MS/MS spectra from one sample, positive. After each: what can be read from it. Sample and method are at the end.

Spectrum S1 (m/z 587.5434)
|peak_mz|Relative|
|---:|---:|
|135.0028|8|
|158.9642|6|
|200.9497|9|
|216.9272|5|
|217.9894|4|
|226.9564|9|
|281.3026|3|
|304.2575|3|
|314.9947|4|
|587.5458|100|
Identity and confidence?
Reads as inorganic or metal-containing ion. This scan alone may not settle the call. Retention time: 636 s.

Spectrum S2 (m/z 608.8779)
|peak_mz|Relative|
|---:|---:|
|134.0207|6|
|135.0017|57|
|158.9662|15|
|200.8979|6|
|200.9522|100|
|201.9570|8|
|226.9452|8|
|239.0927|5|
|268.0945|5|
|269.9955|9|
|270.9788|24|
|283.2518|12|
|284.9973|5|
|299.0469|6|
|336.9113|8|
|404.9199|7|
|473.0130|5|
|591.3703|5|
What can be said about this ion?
Reads as inorganic or metal-containing ion. Retention time: 641 s.

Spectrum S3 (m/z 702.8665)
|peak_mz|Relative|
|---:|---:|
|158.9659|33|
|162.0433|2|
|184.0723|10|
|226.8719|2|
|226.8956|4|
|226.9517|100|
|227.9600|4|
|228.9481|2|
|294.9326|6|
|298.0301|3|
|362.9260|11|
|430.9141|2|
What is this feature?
Reads as salt cluster ion (C10O10F15Na6+). Retention time: 644 s.

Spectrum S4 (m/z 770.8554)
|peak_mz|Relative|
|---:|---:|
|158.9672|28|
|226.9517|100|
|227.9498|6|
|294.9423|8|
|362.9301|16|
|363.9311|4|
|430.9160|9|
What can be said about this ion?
Reads as salt cluster ion (C11H7O18F6Na10+). This scan alone may not settle the call. Retention time: 644 s.

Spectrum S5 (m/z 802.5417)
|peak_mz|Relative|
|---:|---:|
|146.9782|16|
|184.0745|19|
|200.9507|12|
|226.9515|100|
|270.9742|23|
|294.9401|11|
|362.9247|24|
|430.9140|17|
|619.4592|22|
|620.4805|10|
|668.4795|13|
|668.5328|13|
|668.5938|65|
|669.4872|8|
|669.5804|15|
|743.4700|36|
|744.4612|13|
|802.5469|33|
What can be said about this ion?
Ion formula probably C46H77NO8P+. This scan alone may not settle the call. Much of the strong signal is not assigned to this ion. Retention time: 644 s.

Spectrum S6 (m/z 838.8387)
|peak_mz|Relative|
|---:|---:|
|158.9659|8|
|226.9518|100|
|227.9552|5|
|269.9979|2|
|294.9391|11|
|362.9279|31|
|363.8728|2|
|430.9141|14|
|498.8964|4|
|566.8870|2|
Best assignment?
Reads as salt cluster ion (C12H8O20F6Na11+). Retention time: 649 s.

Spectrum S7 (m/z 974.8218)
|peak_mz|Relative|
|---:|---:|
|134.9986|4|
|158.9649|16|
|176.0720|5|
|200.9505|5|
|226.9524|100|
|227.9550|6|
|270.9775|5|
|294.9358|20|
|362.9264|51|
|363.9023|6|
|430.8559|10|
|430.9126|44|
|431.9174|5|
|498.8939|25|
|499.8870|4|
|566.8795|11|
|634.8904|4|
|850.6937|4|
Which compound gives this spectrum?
Reads as salt cluster ion (C14H14O28Na15+). Retention time: 658 s.

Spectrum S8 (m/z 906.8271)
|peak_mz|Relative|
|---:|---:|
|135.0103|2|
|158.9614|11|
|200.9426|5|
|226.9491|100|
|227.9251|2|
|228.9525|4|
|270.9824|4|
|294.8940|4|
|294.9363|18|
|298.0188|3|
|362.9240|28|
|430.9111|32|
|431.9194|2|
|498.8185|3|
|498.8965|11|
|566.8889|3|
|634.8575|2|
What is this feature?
Reads as salt cluster ion (C13H13O26Na14+). Retention time: 662 s.

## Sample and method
Source given for the study: animalia
Instrument: maXis
Preparation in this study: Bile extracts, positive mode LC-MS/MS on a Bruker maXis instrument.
Method: positive mode LC-MS/MS, maXis
Material: bile
Title: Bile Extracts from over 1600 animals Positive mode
Tags: Bile Acids, Animals, Bile Salts
